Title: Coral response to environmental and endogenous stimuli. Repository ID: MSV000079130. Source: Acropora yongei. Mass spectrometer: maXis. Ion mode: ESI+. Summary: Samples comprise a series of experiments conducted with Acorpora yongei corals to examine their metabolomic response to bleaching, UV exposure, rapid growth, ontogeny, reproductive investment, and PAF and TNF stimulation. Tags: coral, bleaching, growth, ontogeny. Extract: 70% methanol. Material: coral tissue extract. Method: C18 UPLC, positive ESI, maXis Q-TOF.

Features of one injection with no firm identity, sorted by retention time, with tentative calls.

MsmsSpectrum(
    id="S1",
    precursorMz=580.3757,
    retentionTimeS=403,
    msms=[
    (184.0734, 100, "C5H15NO4P+"),
    (185.0760, 10),
    (186.0742, 4),
    (577.3851, 4)
]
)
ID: Tentative composition C32H55NO6P+. (p = 0.75)

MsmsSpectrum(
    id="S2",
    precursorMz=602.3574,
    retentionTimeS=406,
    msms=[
    (104.1154, 10),
    (109.0284, 6, "C6H5O2+"),
    (146.9830, 7),
    (155.0100, 23),
    (207.1438, 6),
    (261.0417, 10),
    (261.0923, 6, "C18H13O2+"),
    (267.2604, 7),
    (313.2766, 6),
    (341.3031, 54, "C21H41O3+"),
    (341.3624, 8),
    (342.3047, 18),
    (397.3463, 15),
    (419.3132, 33),
    (420.3163, 14),
    (464.3424, 6),
    (465.3442, 10),
    (543.3049, 100),
    (544.3152, 23),
    (545.3123, 9),
    (592.2736, 9),
    (600.3629, 7)
]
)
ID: Tentative composition C32H54NNaO6P+. Another ion of the same compound would help confirm this. (p = 0.59)

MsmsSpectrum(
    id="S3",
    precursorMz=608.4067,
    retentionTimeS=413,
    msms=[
    (111.0409, 6),
    (147.0138, 7),
    (160.0457, 6),
    (168.0800, 7),
    (174.1135, 20, "C8H16NO3+"),
    (184.0718, 100, "C5H15NO4P+"),
    (185.0741, 20),
    (206.1184, 7, "C12H16NO2+"),
    (246.0847, 6),
    (296.1583, 6),
    (333.2187, 6),
    (339.2918, 11),
    (364.3310, 6),
    (405.1967, 6),
    (430.2953, 7),
    (452.7158, 7),
    (480.3253, 7, "C27H47NO4P+"),
    (493.2975, 6),
    (510.3990, 7, "C33H52NO3+ (CH7O3P lost)"),
    (539.1639, 7),
    (605.4219, 12),
    (606.4179, 9)
]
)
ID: A weak lead: LPC 26:5, C34H60NO7P, [M+H-H2O]+. This scan alone may not settle the call. (p = 0.66)

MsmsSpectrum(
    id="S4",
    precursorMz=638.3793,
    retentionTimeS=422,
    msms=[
    (151.1177, 7),
    (184.0737, 100),
    (185.0752, 11),
    (200.0844, 7),
    (207.1411, 7),
    (216.0600, 8),
    (216.0892, 8),
    (216.1155, 7),
    (279.0420, 7),
    (284.1382, 7),
    (328.3288, 7),
    (339.2950, 6),
    (340.1863, 7),
    (341.3013, 11, "C21H41O3+"),
    (431.1710, 7),
    (437.3170, 7),
    (455.3238, 10),
    (466.3391, 11),
    (474.3279, 7),
    (581.3353, 8),
    (635.3972, 7),
    (636.4428, 7)
]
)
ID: A weak lead: PC 26:6, C34H56NO8P, [M+H]+. This scan alone may not settle the call. (p = 0.52)

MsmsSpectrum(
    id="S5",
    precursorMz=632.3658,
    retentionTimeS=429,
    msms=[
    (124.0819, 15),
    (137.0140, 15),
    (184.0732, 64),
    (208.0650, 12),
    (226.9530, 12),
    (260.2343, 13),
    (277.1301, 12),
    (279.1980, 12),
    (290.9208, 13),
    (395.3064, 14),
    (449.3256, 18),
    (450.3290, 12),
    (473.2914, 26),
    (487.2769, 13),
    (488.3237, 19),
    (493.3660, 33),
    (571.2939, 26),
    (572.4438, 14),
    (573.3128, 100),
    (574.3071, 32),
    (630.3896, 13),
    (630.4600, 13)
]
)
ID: Tentative composition C33H56NNaO7P+. Another ion of the same compound would help confirm this. (p = 0.56)

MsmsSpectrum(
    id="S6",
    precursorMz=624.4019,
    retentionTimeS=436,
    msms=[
    (141.1687, 8),
    (143.0905, 8),
    (159.1033, 8, "C8H15O3+"),
    (167.0293, 7),
    (172.1007, 8),
    (184.0733, 100, "C5H15NO4P+"),
    (185.0759, 8),
    (188.0633, 10),
    (201.9612, 9),
    (226.9476, 9),
    (270.0471, 7),
    (337.1216, 8),
    (338.0650, 9),
    (343.0856, 8),
    (366.2450, 7),
    (395.2007, 9, "C21H32O5P+"),
    (416.6750, 9),
    (458.1871, 9),
    (510.3685, 7, "C29H53NO4P+"),
    (515.3080, 10, "C27H48O7P+"),
    (622.4283, 8),
    (622.4628, 12)
]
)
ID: Probably PC 26:4, C34H60NO8P, as [M+H-H2O]+. (p = 0.75)

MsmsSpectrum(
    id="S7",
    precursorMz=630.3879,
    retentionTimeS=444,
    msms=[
    (160.9867, 18),
    (189.1691, 16),
    (194.1143, 16, "C9H17NNaO2+"),
    (207.9788, 17),
    (233.0991, 19),
    (253.2518, 19, "C17H33O+"),
    (281.1411, 21),
    (305.1413, 16),
    (323.6943, 23),
    (365.2747, 18),
    (408.7470, 19),
    (413.2092, 20),
    (419.2671, 17),
    (423.2169, 18),
    (424.2370, 18),
    (448.3113, 17),
    (533.4091, 17, "C33H58O3P+ (CNNaO3 lost)"),
    (547.3013, 17),
    (571.3404, 100),
    (572.3472, 73),
    (573.3320, 19, "C31H51NaO6P+ (C3H7N lost)"),
    (628.2445, 22)
]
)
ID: Tentative composition C34H58NNaO6P+. Another ion of the same compound would help confirm this. (p = 0.54)

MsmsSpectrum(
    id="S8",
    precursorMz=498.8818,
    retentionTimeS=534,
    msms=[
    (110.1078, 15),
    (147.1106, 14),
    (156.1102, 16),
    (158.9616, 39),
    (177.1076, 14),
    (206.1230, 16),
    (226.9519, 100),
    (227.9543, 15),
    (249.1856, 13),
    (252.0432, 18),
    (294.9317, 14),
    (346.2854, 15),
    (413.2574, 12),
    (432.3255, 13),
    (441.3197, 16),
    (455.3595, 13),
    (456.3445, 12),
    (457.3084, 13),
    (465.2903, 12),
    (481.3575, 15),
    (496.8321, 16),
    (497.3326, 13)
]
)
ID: Likely inorganic or metal-containing ion. This scan alone may not settle the call. (p = 0.70)

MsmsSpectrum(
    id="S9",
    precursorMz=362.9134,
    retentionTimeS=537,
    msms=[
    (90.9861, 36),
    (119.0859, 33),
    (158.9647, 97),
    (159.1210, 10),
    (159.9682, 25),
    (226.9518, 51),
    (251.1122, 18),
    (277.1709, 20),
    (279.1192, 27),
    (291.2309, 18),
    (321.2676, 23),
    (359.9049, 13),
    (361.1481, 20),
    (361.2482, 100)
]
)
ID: Likely inorganic or metal-containing ion. This scan alone may not settle the call. (p = 0.75)

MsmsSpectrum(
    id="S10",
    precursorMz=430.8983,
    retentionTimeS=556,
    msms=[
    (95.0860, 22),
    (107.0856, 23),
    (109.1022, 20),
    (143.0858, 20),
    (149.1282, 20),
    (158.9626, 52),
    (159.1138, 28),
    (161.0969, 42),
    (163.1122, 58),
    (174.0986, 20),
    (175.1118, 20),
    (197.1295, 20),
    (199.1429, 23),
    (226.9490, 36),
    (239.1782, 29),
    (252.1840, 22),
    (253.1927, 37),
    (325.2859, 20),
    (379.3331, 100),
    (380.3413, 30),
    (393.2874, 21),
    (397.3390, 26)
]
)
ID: Likely inorganic or metal-containing ion. This scan alone may not settle the call. (p = 0.54)

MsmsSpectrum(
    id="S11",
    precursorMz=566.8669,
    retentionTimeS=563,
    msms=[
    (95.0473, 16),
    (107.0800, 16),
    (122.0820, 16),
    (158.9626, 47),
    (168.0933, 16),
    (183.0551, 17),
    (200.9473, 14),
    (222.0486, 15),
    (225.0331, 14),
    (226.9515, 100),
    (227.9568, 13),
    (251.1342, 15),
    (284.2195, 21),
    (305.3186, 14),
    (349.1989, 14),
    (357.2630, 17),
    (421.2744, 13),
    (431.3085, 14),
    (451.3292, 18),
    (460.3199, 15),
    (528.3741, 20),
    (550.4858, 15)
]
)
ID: Likely inorganic or metal-containing ion. This scan alone may not settle the call. (p = 0.66)

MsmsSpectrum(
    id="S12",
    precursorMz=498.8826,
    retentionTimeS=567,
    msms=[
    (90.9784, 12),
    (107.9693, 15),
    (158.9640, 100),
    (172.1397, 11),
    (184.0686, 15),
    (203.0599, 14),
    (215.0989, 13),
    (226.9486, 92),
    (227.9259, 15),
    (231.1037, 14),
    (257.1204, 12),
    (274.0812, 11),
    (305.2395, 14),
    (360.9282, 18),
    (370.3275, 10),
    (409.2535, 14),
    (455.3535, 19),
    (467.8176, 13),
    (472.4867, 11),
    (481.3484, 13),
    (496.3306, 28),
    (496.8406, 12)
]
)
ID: Likely inorganic or metal-containing ion. This scan alone may not settle the call. (p = 0.67)

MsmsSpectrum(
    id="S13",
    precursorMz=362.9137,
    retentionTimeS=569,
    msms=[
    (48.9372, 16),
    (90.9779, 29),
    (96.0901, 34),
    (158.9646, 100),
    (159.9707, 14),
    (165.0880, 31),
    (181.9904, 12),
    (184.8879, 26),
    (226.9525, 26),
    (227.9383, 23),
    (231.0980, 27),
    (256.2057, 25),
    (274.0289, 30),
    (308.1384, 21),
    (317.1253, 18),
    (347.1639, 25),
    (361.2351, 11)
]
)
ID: Likely inorganic or metal-containing ion. This scan alone may not settle the call. (p = 0.76)

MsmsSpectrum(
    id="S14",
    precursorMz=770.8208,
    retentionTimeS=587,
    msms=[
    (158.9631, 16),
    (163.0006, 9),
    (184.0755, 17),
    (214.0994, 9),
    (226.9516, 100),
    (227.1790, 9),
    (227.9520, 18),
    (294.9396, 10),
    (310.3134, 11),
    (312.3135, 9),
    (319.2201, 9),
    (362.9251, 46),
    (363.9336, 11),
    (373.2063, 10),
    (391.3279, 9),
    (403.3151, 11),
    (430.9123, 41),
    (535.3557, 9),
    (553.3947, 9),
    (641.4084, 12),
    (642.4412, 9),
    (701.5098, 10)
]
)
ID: Reads as salt cluster ion (C8H13O23S2Na10+). This scan alone may not settle the call. (p = 0.53)

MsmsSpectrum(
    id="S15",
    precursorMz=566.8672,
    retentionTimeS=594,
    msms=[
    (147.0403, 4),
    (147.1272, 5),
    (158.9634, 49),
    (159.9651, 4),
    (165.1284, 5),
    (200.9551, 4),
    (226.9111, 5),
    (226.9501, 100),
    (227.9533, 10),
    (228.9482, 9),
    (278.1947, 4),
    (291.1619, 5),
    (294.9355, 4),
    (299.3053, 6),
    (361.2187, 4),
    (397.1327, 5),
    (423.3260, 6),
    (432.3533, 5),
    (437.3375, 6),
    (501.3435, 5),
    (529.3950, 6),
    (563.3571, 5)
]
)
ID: Likely inorganic or metal-containing ion. This scan alone may not settle the call. (p = 0.51)

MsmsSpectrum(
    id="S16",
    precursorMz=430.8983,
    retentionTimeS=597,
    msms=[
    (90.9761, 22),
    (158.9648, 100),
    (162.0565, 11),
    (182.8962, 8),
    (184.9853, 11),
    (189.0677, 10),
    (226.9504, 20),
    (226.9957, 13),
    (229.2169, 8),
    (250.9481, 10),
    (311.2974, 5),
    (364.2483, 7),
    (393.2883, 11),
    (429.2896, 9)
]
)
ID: Likely inorganic or metal-containing ion. (p = 0.80)

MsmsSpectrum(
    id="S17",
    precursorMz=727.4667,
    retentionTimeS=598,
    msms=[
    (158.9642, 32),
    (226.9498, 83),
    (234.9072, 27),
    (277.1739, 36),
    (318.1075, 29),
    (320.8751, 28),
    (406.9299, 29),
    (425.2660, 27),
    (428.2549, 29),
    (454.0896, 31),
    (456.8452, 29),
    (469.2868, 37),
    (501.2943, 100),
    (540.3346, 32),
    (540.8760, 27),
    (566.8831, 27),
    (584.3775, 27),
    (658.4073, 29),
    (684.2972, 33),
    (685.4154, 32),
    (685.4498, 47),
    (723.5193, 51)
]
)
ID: Tentative composition C41H69NaO7P+. Another ion of the same compound would help confirm this.

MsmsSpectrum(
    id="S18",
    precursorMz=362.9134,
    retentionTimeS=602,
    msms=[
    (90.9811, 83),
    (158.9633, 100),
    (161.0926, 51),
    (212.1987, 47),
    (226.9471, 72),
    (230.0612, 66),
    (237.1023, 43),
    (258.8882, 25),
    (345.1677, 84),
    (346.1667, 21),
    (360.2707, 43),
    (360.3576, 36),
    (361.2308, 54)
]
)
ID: Likely inorganic or metal-containing ion. This scan alone may not settle the call. (p = 0.67)

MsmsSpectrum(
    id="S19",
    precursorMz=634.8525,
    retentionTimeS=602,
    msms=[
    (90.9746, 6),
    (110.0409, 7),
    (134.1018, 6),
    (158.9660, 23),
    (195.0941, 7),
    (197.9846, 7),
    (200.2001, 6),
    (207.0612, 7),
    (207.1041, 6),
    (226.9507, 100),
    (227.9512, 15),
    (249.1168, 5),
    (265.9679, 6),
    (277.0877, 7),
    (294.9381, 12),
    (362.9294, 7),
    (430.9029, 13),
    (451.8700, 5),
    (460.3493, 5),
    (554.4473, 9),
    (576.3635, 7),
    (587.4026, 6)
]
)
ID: Likely inorganic or metal-containing ion. This scan alone may not settle the call. (p = 0.71)

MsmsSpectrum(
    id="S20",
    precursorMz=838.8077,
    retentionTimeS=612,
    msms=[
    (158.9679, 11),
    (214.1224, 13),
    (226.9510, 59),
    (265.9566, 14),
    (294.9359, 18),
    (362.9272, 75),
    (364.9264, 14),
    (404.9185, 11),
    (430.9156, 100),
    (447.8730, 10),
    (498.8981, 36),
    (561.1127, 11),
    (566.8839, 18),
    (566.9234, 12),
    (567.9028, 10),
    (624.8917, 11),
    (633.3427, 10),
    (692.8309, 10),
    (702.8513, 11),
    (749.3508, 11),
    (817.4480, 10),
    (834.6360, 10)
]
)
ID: Reads as salt cluster ion (C9H11N2O25Na11K+). This scan alone may not settle the call. (p = 0.68)

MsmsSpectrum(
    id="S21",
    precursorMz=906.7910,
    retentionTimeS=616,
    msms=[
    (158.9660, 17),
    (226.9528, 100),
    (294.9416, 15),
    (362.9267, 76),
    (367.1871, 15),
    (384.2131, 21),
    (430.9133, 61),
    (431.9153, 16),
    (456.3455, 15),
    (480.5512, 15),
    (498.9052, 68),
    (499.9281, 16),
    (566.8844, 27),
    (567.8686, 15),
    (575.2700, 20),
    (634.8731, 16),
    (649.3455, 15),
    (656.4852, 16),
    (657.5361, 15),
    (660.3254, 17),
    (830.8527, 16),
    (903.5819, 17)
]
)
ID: Reads as salt cluster ion (C10H15O27S2Na12+). This scan alone may not settle the call. (p = 0.63)

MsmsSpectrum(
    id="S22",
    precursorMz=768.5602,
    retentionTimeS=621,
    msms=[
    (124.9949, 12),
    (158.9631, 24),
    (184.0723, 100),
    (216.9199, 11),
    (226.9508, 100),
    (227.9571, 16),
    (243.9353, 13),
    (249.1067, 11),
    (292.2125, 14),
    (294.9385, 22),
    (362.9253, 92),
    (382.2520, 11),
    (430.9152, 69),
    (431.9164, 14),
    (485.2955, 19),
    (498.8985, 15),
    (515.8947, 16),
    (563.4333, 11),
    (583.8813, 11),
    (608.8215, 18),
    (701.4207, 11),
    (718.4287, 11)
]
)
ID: Tentative composition C43H79NO8P+.
